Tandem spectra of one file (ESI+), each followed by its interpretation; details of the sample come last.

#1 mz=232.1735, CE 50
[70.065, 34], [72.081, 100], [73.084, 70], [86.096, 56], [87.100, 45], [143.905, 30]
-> Tentatively ValylIsoleucine, CCC(C)C(NC(=O)C(N)C(C)C)C(=O)O or a related isomer (C11H22N2O3, [M+H]+). The selected precursor is its M+1 isotope peak. (p = 0.51). tR 940 s.

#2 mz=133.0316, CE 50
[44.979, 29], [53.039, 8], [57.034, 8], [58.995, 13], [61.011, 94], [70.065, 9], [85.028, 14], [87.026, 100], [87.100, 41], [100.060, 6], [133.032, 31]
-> Precursor loses CH2O2 to 87.026. C5H9O2S+; most likely C5H8O2S as [M+H]+. No structure assigned. (p = 0.72) The spectrum may be mixed. tR 944 s.
Candidates for C5H8O2S [M+H]+, with the chance of each: 3-methylsulfanyloxolan-2-one, CSC1CCOC1=O: 19% | other: 81%

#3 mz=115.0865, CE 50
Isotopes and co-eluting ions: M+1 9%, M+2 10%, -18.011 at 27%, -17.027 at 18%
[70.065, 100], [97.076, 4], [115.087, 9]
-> Precursor loses CH3NO to 70.065. Composition C5H11N2O+; not identified further. Likely class: Carboxylic acids and derivatives. (p = 1.00). tR 944 s.
Candidates, with the chance of each: Ornithine, NCCCC(N)C(=O)O as [M+H-H2O]+: 30% | prolinamide, NC(=O)C1CCCN1 as [M+H]+: 7% | 3-aminopiperidin-2-one, NC1CCCNC1=O as [M+H]+: 4% | other: 59%

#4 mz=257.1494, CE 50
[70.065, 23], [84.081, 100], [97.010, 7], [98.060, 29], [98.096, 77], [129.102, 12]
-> Fragment formulas: 98.096 C6H12N+, 84.081 C5H10N+. C12H21N2O4+; most likely C12H20N2O4 as [M+H]+. No structure assigned. Likely class: Carboxylic acids and derivatives. (p = 0.73) The spectrum may be mixed. tR 943 s.
Candidates for C12H20N2O4 [M+H]+, with the chance of each: CCC(C)C(NC(=O)CN1CCCC1=O)C(=O)O: 10% | CC(C)CC(NC(=O)C1CCCN1C=O)C(=O)O (in silico): 6% | CCC(C)C(NC(=O)C1CCCN1C=O)C(=O)O (in silico): 5% | CC(C)CC(NC(=O)CN1CCCC1=O)C(=O)O: 3% | other: 76%

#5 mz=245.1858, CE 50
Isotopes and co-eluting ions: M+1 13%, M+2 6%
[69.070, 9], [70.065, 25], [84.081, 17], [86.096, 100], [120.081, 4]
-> Tentatively H-Leu-Ile-OH, CCC(C)C(NC(=O)C(N)CC(C)C)C(=O)O or a related isomer (C12H24N2O3, [M+H]+). (p = 0.57). tR 941 s.

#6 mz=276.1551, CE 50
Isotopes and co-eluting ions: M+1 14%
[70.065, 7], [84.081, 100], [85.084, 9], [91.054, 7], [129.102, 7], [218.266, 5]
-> Tentatively lysylglutamic acid, NCCCCC(N)C(=O)NC(CCC(=O)O)C(=O)O or a related isomer (C11H21N3O5, [M+H]+). Likely class: Carboxylic acids and derivatives. (p = 0.52). tR 942 s.
Candidates for C11H21N3O5 [M+H]+, with the chance of each: lysylglutamic acid, NCCCCC(N)C(=O)NC(CCC(=O)O)C(=O)O: 52% | gamma-Glutamyllysine, NCCCCC(NC(=O)CCC(N)C(=O)O)C(=O)O: 3% | other: 45%

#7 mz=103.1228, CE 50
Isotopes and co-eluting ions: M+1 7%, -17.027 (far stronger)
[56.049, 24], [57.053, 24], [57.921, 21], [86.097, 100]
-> Precursor loses NH3 to 86.097. C5H15N2+; most likely C5H14N2 as [M+H]+. No structure assigned. (p = 0.85). tR 942 s.
Candidates for C5H14N2 [M+H]+, with the chance of each: Cadaverine, NCCCCCN: 18% | Dimethylaminopropylamine, CN(C)CCCN: 7% | other: 75%

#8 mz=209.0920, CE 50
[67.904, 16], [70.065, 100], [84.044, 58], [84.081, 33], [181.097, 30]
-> Composition C10H13N2O3+; not identified further. (p = 0.93) The spectrum may be mixed. tR 940 s.
Candidates for C10H14N2O4 [M+H-H2O]+, with the chance of each: PyroGlu-Pro, O=C1CCC(C(=O)N2CCCC2C(=O)O)N1: 29% | other: 71%

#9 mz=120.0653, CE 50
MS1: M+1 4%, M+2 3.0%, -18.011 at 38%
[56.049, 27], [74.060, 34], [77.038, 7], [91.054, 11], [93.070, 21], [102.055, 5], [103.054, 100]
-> Precursor loses CH2O2 to 74.060, CH2O2 + H2O to 56.049. Assigned ions: 102.055 C4H8NO2+, 74.060 C3H8NO+, 56.049 C3H6N+. Composition C4H10NO3+; not identified further. tR 945 s.

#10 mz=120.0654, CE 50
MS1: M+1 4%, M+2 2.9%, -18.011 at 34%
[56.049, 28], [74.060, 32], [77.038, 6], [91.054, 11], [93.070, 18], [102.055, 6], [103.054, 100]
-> Precursor loses CH2O2 to 74.060, CH2O2 + H2O to 56.049. Composition C4H10NO3+; not identified further. tR 940 s.

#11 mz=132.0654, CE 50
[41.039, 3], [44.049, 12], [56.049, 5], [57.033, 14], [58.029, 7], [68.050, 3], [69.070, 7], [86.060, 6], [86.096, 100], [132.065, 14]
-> Assigned ions: 86.060 C4H8NO+, 58.029 C2H4NO+, 57.033 C3H5O+, 56.049 C3H6N+, 44.049 C2H6N+. Composition C5H10NO3+; not identified further. Much of the strong signal is not assigned to this ion. The spectrum may be mixed. tR 940 s.

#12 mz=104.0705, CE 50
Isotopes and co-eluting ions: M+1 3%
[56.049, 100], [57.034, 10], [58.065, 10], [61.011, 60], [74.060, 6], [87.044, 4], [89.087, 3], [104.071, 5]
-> Peaks explained: 74.060 C3H8NO+, 58.065 C3H8N+, 57.034 C3H5O+, 56.049 C3H6N+. C4H10NO2+; most likely C4H9NO2 as [M+H]+. No structure assigned. (p = 0.86). tR 942 s.
Candidates for C4H9NO2 [M+H]+, with the chance of each: (3-aminooxetan-3-yl)methanol, NC1(CO)COC1: 11% | other: 89%

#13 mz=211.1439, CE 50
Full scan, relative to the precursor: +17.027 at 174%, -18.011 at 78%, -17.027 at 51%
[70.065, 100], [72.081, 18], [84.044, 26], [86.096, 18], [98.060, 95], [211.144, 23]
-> Fragments: 98.060 C5H8NO+, 70.065 C4H8N+. C11H19N2O2+; most likely C11H18N2O2 as [M+H]+. No structure assigned. Likely class: Carboxylic acids and derivatives. (p = 0.87). tR 945 s.
Candidates for C11H18N2O2 [M+H]+, with the chance of each: Cyclo(proline-leucine), CC(C)CC1NC(=O)C2CCCN2C1=O: 14% | other: 86%

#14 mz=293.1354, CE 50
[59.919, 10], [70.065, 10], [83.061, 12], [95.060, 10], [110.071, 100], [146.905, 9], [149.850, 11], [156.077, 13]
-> Main product ions: 156.077 C6H10N3O2+, 110.071 C5H8N3+, 83.061 C4H7N2+. Likely His-his, NC(Cc1c[nH]cn1)C(=O)NC(Cc1c[nH]cn1)C(=O)O or a close isomer (C12H16N6O3, [M+H]+). (p = 0.75). tR 942 s.
Candidates for C12H16N6O3 [M+H]+, with the chance of each: His-his, NC(Cc1c[nH]cn1)C(=O)NC(Cc1c[nH]cn1)C(=O)O: 75% | other: 25%

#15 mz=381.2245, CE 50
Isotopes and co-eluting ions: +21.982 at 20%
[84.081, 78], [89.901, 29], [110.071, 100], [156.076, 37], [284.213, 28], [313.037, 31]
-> C17H29N6O4+; most likely C17H28N6O4 as [M+H]+. No structure assigned. (p = 0.73). tR 940 s.

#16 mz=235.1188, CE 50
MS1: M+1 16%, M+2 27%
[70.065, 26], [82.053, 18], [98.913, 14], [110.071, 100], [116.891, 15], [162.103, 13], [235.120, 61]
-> Assigned ions: 110.071 C5H8N3+, 70.065 C4H8N+. Likely Cyclo(his-pro), O=C1C(Cc2cnc[nH]2)N=C(O)C2CCCN12 (C11H14N4O2, [M+H]+). (p = 0.84). tR 943 s.
Candidates for C11H14N4O2 [M+H]+, with the chance of each: Cyclo(his-pro), O=C1C(Cc2cnc[nH]2)N=C(O)C2CCCN12: 84% | other: 16%

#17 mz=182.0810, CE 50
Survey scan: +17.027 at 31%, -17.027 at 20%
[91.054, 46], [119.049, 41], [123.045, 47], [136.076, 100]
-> Precursor loses CH2O2 to 136.076. Assigned ions: 136.076 C8H10NO+, 123.045 C7H7O2+. Tentatively Tyrosine, NC(Cc1ccc(O)cc1)C(=O)O or a related isomer (C9H11NO3, [M+H]+). (p = 0.53). tR 944 s.
Candidates for C9H11NO3 [M+H]+, with the chance of each: Tyrosine, NC(Cc1ccc(O)cc1)C(=O)O: 44% | 3-Hydroxyphenylalanine, NC(Cc1cccc(O)c1)C(=O)O: 4% | o-Tyrosine, NC(Cc1ccccc1O)C(=O)O: 4% | other: 48%

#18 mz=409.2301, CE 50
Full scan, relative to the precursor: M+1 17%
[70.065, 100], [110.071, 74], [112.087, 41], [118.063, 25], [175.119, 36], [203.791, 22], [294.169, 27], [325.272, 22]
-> C17H29N8O4+; most likely C17H28N8O4 as [M+H]+. No structure assigned. (p = 0.93). tR 943 s.
Candidates for C17H28N8O4 [M+H]+, with the chance of each: NC(N)=NCCCC(NC(=O)C(Cc1cnc[nH]1)NC(=O)C1CCCN1)C(=O)O: 16% | NC(N)=NCCCC(N)C(=O)NC(Cc1cnc[nH]1)C(=O)N1CCCC1C(=O)O: 8% | other: 76%

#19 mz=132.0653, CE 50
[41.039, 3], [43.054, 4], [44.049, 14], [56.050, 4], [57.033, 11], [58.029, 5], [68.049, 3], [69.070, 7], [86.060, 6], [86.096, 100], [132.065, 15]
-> Composition C5H10NO3+; not identified further. Much of the strong signal is not assigned to this ion. The spectrum may be mixed. tR 945 s.

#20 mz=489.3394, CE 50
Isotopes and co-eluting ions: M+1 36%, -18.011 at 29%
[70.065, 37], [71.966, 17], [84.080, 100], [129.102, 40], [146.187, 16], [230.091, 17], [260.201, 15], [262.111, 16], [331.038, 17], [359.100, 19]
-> C22H45N6O6+; most likely C22H44N6O6 as [M+H]+. No structure assigned. A better scan would help confirm this. (p = 0.83). tR 942 s.

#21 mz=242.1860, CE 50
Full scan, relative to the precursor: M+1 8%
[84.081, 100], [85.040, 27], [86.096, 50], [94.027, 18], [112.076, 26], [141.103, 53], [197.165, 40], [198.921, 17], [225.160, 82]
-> Precursor loses NH3 to 225.160, CH3NO to 197.165. Assigned ions: 225.160 C12H21N2O2+, 141.103 C7H13N2O+, 84.081 C5H10N+. C12H24N3O2+; most likely C12H23N3O2 as [M+H]+. No structure assigned. (p = 0.73). tR 941 s.
Candidates for C12H23N3O2 [M+H]+, with the chance of each: 3-(4-aminobutyl)-6-(2-methylpropyl)piperazine-2,5-dione, CC(C)CC1NC(=O)C(CCCCN)NC1=O: 34% | 3-(4-aminobutyl)-6-[(2S)-butan-2-yl]piperazine-2,5-dione, CCC(C)C1NC(=O)C(CCCCN)NC1=O (in silico): 12% | other: 54%

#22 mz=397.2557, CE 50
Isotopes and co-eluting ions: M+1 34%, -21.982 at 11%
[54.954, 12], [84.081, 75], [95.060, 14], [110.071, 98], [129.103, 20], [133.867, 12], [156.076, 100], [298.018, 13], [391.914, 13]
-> Tentatively CC(C)CC(NC(=O)C(N)CCCCN)C(=O)NC(Cc1cnc[nH]1)C(=O)O or a related isomer (C18H32N6O4, [M+H]+). (p = 0.52). tR 944 s.
Candidates for C18H32N6O4 [M+H]+, with the chance of each: CC(C)CC(NC(=O)C(N)CCCCN)C(=O)NC(Cc1cnc[nH]1)C(=O)O: 7% | CCC(C)C(NC(=O)C(N)CCCCN)C(=O)NC(Cc1cnc[nH]1)C(=O)O: 7% | other: 86%

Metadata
Organism or sample type: Escherichia coli
Instrument: Thermo Orbitrap Exploris 240
Run details: material: culture supernatant; time: 2 h; dose: 4x MIC; strain: clinical isolate
Title: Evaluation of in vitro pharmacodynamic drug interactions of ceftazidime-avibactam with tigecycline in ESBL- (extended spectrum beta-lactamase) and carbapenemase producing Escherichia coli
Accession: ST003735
